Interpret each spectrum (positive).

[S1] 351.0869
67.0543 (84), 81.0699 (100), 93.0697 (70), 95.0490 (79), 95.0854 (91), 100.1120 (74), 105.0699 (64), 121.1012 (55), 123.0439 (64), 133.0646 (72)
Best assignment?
Low-mass fragments fit 121.1012 C9H13+, 105.0699 C8H9+, 100.1120 C6H14N+, 95.0854 C7H11+, 93.0697 C7H9+, 81.0699 C6H9+, 67.0543 C5H7+. Observed at 494 s.

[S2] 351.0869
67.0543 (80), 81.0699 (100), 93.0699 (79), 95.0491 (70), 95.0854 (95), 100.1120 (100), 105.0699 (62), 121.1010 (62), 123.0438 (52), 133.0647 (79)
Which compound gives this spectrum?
Low-mass fragments fit 121.1010 C9H13+, 105.0699 C8H9+, 100.1120 C6H14N+, 95.0854 C7H11+, 93.0699 C7H9+, 81.0699 C6H9+, 67.0543 C5H7+. Observed at 494 s.

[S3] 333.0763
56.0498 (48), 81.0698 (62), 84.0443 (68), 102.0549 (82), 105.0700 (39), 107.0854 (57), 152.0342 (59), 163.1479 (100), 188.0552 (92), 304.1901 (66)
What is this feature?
Tentative composition C20H13O5+. This spectrum alone may not be enough to confirm it. Observed at 494 s.

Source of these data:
Acquired on: Q Exactive
Preparation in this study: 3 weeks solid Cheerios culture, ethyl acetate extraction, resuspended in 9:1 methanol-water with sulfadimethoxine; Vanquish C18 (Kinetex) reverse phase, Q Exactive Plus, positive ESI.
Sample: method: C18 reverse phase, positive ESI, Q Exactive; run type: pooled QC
Dataset: Chemical and Genetic Fungal Diversity
Keywords: LCMS, ALTERNARIA
